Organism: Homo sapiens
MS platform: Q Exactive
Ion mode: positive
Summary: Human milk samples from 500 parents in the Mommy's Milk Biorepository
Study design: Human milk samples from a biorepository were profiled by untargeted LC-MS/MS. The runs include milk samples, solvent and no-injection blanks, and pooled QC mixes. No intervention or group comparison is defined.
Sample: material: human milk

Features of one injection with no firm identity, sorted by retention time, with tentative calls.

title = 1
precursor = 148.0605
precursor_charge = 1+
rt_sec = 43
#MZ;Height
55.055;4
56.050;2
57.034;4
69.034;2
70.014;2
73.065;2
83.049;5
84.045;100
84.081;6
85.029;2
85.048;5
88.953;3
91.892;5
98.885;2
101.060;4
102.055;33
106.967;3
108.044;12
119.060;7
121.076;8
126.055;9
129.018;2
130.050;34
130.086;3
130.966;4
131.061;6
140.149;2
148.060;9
[M+H]+ of C5H9NO4, probably glutamic acid, NC(CCC(=O)O)C(=O)O.
Peaks: 55.055 C4H7+ loss of CH3NO4; 84.045 C4H6NO+ loss of CH2O2 + H2O; 102.055 C4H8NO2+ loss of CH2O2; 130.050 C5H8NO3+ loss of H2O; 148.060 C5H10NO4+ precursor
Candidates for C5H9NO4 [M+H]+, with the chance of each: 0.90 glutamic acid, NC(CCC(=O)O)C(=O)O; 0.10 something else

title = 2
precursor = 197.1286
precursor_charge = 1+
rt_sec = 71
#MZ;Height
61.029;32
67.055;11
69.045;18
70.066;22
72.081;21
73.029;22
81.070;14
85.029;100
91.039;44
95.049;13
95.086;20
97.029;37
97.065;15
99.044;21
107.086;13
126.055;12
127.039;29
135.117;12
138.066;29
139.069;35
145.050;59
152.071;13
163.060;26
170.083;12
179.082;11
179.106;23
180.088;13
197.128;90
Losses from the precursor: C2H7N to 152.071. Fragments with one fitting formula: 152.071 C8H10NO2+, 138.066 C6H8N3O+, 135.117 C10H15+, 126.055 C6H8NO2+, 107.086 C8H11+, 99.044 C5H7O2+, 97.065 C6H9O+, 97.029 C5H5O2+, 95.086 C7H11+, 95.049 C6H7O+, 85.029 C4H5O2+, 81.070 C6H9+, 73.029 C3H5O2+, 72.081 C4H10N+, 70.066 C4H8N+, 69.045 C3H5N2+, 67.055 C5H7+, 61.029 C2H5O2+. Possible markers: 70.066 (proline immonium).

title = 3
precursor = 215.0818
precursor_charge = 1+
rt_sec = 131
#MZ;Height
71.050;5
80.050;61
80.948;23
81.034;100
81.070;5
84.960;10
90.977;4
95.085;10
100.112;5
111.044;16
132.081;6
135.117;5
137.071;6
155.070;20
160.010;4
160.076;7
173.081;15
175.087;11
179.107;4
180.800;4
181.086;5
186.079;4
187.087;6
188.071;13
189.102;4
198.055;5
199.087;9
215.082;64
Composition C12H11N2O2+; not identified further. A better scan would help confirm this.
Peaks: 71.050 C4H7O+; 80.050 C5H6N+; 81.034 C5H5O+; 111.044 C6H7O2+; 132.081 C9H10N+ loss of C3HNO2; 160.076 C10H10NO+ loss of C2HNO; 187.087 C11H11N2O+ loss of CO; 188.071 C11H10NO2+ loss of HCN; 198.055 C12H8NO2+ loss of NH3; 215.082 C12H11N2O2+ precursor

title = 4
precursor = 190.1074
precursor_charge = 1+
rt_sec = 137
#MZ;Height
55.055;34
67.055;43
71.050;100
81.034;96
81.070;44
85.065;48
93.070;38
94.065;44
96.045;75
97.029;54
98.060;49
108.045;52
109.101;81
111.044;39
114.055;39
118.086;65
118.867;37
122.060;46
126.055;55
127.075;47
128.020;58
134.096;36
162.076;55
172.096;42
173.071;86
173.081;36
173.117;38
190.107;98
Losses from the precursor: NH3 to 173.081, H2O to 172.096, C2H4 to 162.076. Fragments with one fitting formula: 173.081 C8H13O4+, 162.076 C6H12NO4+, 127.075 C7H11O2+, 118.086 C5H12NO2+, 114.055 C5H8NO2+, 98.060 C5H8NO+, 85.065 C5H9O+, 81.070 C6H9+, 71.050 C4H7O+, 67.055 C5H7+.

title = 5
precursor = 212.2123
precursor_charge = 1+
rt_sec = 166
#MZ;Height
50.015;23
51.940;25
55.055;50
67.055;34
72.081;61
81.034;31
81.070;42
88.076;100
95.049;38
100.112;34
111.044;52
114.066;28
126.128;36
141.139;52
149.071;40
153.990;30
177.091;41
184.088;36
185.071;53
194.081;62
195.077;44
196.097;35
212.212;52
Composition C12H26N3+; not identified further. This ion alone may not settle the call.

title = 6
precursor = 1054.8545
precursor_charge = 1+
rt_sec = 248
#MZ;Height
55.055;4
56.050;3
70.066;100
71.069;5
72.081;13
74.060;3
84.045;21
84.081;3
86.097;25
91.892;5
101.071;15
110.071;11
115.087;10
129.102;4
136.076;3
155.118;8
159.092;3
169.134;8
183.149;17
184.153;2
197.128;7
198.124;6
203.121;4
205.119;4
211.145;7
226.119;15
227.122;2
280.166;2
Fragments with one fitting formula: 169.134 C9H17N2O+, 155.118 C8H15N2O+, 115.087 C5H11N2O+, 110.071 C5H8N3+, 101.071 C4H9N2O+, 86.097 C5H12N+, 84.045 C4H6NO+, 72.081 C4H10N+, 70.066 C4H8N+. Possible markers: 86.097 (leucine or isoleucine immonium), 84.045 (glutamate or glutamine fragment), 70.066 (proline immonium).

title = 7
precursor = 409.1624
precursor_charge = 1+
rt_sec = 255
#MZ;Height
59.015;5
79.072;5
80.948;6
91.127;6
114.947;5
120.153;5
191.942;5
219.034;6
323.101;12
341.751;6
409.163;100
Composition C22H26NaO6+; not identified further. This ion alone may not settle the call.

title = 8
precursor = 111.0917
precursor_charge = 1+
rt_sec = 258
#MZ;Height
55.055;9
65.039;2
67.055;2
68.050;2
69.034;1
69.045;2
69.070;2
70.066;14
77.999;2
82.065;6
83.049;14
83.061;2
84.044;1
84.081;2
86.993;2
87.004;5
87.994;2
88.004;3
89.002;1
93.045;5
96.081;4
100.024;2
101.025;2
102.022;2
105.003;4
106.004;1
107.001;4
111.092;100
Composition C6H11N2+; not identified further.

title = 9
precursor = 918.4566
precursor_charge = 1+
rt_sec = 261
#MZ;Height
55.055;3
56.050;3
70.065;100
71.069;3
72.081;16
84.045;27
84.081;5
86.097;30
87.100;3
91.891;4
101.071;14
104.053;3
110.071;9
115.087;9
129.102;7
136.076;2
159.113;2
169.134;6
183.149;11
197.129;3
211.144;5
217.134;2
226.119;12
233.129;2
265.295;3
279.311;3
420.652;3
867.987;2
Fragments with one fitting formula: 169.134 C9H17N2O+, 129.102 C6H13N2O+, 115.087 C5H11N2O+, 110.071 C5H8N3+, 101.071 C4H9N2O+, 86.097 C5H12N+, 84.081 C5H10N+, 84.045 C4H6NO+, 72.081 C4H10N+, 70.065 C4H8N+. Possible markers: 86.097 (leucine or isoleucine immonium), 84.045 (glutamate or glutamine fragment), 70.065 (proline immonium).

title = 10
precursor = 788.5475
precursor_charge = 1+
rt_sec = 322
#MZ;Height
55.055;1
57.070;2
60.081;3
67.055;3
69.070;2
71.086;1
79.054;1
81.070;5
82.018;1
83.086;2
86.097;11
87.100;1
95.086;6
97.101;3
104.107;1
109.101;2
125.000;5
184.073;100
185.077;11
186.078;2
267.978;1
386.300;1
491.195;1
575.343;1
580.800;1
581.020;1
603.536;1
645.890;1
Probably PS 36:2, C42H78NO10P, as [M+H]+.
Peaks: 81.070 C6H9+; 86.097 C5H12N+; 95.086 C7H11+; 125.000 C2H6O4P+; 184.073 C5H15NO4P+

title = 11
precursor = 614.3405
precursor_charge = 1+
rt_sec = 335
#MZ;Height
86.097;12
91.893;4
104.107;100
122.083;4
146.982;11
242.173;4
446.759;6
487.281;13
Fragments with one fitting formula: 104.107 C5H14NO+, 86.097 C5H12N+. Possible markers: 104.107 (choline).

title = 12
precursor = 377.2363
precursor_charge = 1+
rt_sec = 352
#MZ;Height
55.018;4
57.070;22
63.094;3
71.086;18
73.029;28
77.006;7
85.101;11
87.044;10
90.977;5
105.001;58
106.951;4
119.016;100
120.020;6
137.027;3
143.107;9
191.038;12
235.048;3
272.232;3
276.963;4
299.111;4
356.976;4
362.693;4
Likely formula C19H36O5S ([M+H]+, ion C19H37O5S+).
Peaks: 55.018 C3H3O+; 57.070 C4H9+; 71.086 C5H11+; 73.029 C3H5O2+; 77.006 C2H5OS+; 85.101 C6H13+; 87.044 C4H7O2+; 105.001 C3H5O2S+; 119.016 C4H7O2S+; 143.107 C8H15O2+; 191.038 C7H11O4S+

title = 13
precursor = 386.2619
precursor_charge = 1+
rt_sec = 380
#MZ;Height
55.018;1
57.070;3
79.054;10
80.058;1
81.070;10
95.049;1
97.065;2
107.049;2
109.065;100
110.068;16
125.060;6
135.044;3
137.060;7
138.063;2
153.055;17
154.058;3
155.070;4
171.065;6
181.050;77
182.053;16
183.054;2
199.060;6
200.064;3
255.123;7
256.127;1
Likely formula C21H36O6 ([M+H]+, ion C21H37O6+). What was isolated is the M+1 isotope of that ion.

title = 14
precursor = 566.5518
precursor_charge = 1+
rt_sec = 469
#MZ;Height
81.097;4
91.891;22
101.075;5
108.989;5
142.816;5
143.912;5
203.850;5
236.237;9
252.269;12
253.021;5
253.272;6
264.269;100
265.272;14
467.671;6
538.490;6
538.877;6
Tentatively the lipid Cer 36:1;O2 (C36H71NO3, [M+H]+). A better scan would help confirm this.
Peaks: 236.237 C16H30N+; 252.269 C17H34N+; 264.269 C18H34N+

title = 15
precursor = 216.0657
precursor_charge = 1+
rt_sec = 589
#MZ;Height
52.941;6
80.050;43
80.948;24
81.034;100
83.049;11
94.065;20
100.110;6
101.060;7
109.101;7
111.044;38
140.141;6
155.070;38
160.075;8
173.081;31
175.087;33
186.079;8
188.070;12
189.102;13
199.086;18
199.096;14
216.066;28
Composition C12H10NO3+; not identified further. This ion alone may not settle the call.
